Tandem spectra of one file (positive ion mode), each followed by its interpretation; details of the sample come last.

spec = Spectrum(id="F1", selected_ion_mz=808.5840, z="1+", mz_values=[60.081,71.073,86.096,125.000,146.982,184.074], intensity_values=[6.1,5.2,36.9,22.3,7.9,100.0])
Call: Ion formula probably C44H84NNaO8P+. RT = 4.5 min.
Peaks:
  60.081 C3H10N+
  86.096 C5H12N+
  146.982 C2H5NaO4P+

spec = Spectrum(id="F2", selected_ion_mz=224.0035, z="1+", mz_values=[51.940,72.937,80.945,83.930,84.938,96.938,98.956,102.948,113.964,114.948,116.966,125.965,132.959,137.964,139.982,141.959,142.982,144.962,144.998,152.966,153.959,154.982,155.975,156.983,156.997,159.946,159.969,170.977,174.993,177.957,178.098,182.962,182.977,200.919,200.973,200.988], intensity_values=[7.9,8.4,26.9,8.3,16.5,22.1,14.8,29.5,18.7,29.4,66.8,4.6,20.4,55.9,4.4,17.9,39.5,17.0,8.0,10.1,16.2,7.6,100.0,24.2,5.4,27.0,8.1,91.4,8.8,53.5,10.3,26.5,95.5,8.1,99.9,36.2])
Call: Reads as inorganic or metal-containing ion. RT = 6.7 min

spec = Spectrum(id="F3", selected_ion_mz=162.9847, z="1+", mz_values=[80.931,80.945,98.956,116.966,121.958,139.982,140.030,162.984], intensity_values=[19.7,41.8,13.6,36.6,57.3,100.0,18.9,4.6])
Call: Reads as inorganic or metal-containing ion. RT = 6.1 min

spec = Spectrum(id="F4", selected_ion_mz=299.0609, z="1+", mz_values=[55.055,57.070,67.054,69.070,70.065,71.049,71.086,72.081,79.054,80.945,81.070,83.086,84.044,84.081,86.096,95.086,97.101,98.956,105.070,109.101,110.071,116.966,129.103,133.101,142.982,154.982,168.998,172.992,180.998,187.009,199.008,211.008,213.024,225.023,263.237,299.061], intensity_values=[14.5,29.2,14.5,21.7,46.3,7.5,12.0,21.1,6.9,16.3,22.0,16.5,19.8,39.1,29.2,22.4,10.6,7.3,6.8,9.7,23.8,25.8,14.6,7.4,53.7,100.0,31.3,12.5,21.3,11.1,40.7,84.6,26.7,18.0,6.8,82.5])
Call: Small ions: 110.071 C5H8N3+, 97.101 C7H13+, 95.086 C7H11+, 86.096 C5H12N+, 84.081 C5H10N+, 84.044 C4H6NO+, 83.086 C6H11+, 81.070 C6H9+, 79.054 C6H7+, 72.081 C4H10N+, 71.086 C5H11+, 71.049 C4H7O+, 70.065 C4H8N+, 69.070 C5H9+, 67.054 C5H7+, 57.070 C4H9+, 55.055 C4H7+. Commonly read as 110.071 (histidine immonium), 86.096 (leucine or isoleucine immonium), 84.081 (lysine or pipecolate immonium), though other structures fit. Formula candidates: C11H12FN4O3S+ (score 0.14, explains 96%). RT = 2.0 min

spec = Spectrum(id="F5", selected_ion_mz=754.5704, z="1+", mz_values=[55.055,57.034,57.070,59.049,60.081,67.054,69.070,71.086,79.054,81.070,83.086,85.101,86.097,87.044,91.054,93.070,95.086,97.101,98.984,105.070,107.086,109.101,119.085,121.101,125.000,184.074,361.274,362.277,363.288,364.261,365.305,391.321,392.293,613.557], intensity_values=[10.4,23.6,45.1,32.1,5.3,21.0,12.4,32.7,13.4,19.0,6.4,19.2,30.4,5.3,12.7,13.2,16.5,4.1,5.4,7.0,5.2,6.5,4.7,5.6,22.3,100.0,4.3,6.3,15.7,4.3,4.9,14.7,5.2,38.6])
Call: Ion formula probably C43H81NO7P+. RT = 3.9 min.
Peaks:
  55.055 C4H7+
  57.034 C3H5O+
  57.070 C4H9+
  59.049 C3H7O+
  60.081 C3H10N+
  67.054 C5H7+
  69.070 C5H9+
  71.086 C5H11+
  79.054 C6H7+
  81.070 C6H9+
  83.086 C6H11+
  85.101 C6H13+
  86.097 C5H12N+
  87.044 C4H7O2+
  91.054 C7H7+
  93.070 C7H9+
  95.086 C7H11+
  97.101 C7H13+
  98.984 H4O4P+
  105.070 C8H9+
  107.086 C8H11+
  109.101 C8H13+
  119.085 C9H11+
  121.101 C9H13+
  125.000 C2H6O4P+
  184.074 C5H15NO4P+
  361.274 C23H37O3+
  363.288 C23H39O3+
  364.261 C18H39NO4P+
  365.305 C23H41O3+
  391.321 C25H43O3+
  392.293 C20H43NO4P+
  613.557 C41H73O3+

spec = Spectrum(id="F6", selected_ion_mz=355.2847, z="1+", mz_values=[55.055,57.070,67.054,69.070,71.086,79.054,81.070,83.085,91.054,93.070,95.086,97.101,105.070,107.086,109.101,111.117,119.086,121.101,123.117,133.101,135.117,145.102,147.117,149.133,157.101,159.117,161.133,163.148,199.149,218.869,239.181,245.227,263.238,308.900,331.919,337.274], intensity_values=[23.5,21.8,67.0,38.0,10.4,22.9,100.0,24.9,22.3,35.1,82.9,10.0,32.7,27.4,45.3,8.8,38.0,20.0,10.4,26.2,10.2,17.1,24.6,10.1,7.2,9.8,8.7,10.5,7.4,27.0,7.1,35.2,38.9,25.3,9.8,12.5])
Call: C21H39O4+; most likely C21H38O4 as [M+H]+. No structure assigned. RT = 6.5 min.
Peaks:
  55.055 C4H7+
  57.070 C4H9+
  67.054 C5H7+
  69.070 C5H9+
  71.086 C5H11+
  79.054 C6H7+
  81.070 C6H9+
  83.085 C6H11+
  91.054 C7H7+
  93.070 C7H9+
  95.086 C7H11+
  97.101 C7H13+
  105.070 C8H9+
  107.086 C8H11+
  109.101 C8H13+
  111.117 C8H15+
  119.086 C9H11+
  121.101 C9H13+
  123.117 C9H15+
  133.101 C10H13+
  135.117 C10H15+
  145.102 C11H13+
  147.117 C11H15+
  149.133 C11H17+
  157.101 C12H13+
  159.117 C12H15+
  161.133 C12H17+
  163.148 C12H19+
  239.181 C18H23+
  245.227 C18H29+
  263.238 C18H31O+
  337.274 C21H37O3+

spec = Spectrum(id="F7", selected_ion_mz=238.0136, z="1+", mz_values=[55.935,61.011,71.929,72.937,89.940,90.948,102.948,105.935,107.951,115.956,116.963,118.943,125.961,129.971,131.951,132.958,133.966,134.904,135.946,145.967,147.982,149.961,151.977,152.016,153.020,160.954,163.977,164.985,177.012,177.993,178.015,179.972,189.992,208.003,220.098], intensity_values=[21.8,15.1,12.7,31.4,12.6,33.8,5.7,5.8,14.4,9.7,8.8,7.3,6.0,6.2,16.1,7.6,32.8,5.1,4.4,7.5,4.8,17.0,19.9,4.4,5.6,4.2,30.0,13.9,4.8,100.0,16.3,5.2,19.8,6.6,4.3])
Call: Reads as inorganic or metal-containing ion. RT = 6.7 min

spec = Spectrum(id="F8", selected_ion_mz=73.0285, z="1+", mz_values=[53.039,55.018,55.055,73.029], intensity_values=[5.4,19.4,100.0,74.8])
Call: C3H5O2+; most likely C3H4O2 as [M+H]+. No structure assigned. RT = 0.2 min

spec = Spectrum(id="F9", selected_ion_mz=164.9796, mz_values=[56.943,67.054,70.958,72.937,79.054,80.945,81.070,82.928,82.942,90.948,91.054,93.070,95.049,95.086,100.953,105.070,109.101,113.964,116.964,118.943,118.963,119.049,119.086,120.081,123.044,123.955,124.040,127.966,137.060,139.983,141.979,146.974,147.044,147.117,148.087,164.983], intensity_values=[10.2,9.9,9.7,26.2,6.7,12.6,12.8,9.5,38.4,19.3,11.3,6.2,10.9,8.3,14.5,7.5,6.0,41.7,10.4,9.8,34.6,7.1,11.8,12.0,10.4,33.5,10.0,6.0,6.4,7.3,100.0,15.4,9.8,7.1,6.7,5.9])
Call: Reads as inorganic or metal-containing ion. RT = 6.3 min

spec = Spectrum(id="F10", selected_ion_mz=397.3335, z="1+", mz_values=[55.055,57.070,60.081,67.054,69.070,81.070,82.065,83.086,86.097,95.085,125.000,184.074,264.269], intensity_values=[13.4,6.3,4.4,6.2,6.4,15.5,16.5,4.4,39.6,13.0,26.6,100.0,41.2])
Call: Small ions: 95.085 C7H11+, 86.097 C5H12N+, 82.065 C5H8N+, 81.070 C6H9+, 69.070 C5H9+, 67.054 C5H7+, 57.070 C4H9+, 55.055 C4H7+. RT = 3.8 min

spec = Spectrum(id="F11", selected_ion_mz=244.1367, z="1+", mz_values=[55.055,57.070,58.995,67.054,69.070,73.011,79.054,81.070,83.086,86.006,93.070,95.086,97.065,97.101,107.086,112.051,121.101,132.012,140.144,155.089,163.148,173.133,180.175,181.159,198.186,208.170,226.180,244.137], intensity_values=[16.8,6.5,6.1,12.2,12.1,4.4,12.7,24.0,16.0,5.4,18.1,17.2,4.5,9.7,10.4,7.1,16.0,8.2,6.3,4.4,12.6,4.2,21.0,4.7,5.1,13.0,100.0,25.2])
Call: C12H22NO2S+; most likely C12H21NO2S as [M+H]+. No structure assigned. RT = 2.6 min.
Candidates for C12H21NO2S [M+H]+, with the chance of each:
  0.18 CCCCCC=CCC1NC(C(=O)O)CS1 (in silico)
  0.82 something else
Peaks:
  55.055 C4H7+
  57.070 C4H9+
  58.995 C2H3S+
  67.054 C5H7+
  69.070 C5H9+
  73.011 C3H5S+
  79.054 C6H7+
  81.070 C6H9+
  83.086 C6H11+
  86.006 C3H4NS+
  93.070 C7H9+
  95.086 C7H11+
  97.065 C6H9O+
  97.101 C7H13+
  107.086 C8H11+
  121.101 C9H13+
  132.012 C4H6NO2S+
  140.144 C9H18N+
  155.089 C9H15S+
  163.148 C12H19+
  180.175 C12H22N+
  181.159 C12H21O+
  244.137 C12H22NO2S+ precursor

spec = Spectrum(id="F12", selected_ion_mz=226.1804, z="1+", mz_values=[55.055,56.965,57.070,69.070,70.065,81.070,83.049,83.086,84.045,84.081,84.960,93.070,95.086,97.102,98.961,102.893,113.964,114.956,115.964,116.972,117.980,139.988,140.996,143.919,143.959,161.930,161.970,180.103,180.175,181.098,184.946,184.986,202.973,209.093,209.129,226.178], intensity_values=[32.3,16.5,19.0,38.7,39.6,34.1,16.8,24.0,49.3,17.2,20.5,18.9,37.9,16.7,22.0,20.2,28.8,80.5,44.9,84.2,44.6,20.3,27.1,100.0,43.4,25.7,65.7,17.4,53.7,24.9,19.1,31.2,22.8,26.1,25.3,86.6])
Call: Losses from the precursor: CH2O2 to 180.175. Small ions: 97.102 C7H13+, 95.086 C7H11+, 93.070 C7H9+, 84.081 C5H10N+, 84.045 C4H6NO+, 83.086 C6H11+, 83.049 C5H7O+, 81.070 C6H9+, 70.065 C4H8N+, 69.070 C5H9+, 57.070 C4H9+, 55.055 C4H7+. Commonly read as 84.081 (lysine or pipecolate immonium), 84.045 (glutamate or glutamine fragment), 70.065 (proline immonium), though other structures fit. RT = 6.0 min

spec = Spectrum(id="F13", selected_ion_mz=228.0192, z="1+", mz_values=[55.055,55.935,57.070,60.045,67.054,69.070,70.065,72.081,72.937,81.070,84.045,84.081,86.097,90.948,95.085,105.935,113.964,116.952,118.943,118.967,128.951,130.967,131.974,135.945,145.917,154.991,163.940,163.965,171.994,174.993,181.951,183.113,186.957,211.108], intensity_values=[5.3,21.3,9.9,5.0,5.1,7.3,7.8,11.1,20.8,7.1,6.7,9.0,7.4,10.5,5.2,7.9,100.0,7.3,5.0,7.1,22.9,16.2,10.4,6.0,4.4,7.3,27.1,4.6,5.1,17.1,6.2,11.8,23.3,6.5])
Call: Reads as inorganic or metal-containing ion. RT = 6.2 min

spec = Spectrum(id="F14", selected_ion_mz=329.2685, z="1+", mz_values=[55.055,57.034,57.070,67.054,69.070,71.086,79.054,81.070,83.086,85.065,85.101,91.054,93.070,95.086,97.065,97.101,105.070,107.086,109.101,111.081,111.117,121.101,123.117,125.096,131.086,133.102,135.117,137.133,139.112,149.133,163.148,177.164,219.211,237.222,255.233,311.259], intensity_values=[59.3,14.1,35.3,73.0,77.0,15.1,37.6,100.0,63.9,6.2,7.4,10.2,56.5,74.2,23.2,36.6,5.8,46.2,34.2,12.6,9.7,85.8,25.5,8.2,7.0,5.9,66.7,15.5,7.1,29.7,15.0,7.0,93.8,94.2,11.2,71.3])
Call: A weak lead: MG 16:1, C19H36O4, [M+H]+. RT = 3.1 min.
Peaks:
  55.055 C4H7+
  57.034 C3H5O+
  57.070 C4H9+
  67.054 C5H7+
  69.070 C5H9+
  71.086 C5H11+
  79.054 C6H7+
  81.070 C6H9+
  83.086 C6H11+
  85.065 C5H9O+
  85.101 C6H13+
  91.054 C7H7+
  93.070 C7H9+
  95.086 C7H11+
  97.065 C6H9O+
  97.101 C7H13+
  105.070 C8H9+
  107.086 C8H11+
  109.101 C8H13+
  111.081 C7H11O+
  111.117 C8H15+
  121.101 C9H13+
  123.117 C9H15+
  125.096 C8H13O+
  131.086 C10H11+
  133.102 C10H13+
  135.117 C10H15+
  137.133 C10H17+
  139.112 C9H15O+
  149.133 C11H17+
  163.148 C12H19+
  177.164 C13H21+
  219.211 C16H27+
  237.222 C16H29O+
  255.233 C16H31O2+
  311.259 C19H35O3+

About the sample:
Organism: Mus musculus
Acquired on: Q Exactive
Treatment: uninfected control
Method: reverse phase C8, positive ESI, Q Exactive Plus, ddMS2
Material: large intestine tissue
Health: healthy
Setting: 7.5 cm from anus
Time: 12 days post infection
Dataset: Mice GIMap Large-Intestine Positive
Repository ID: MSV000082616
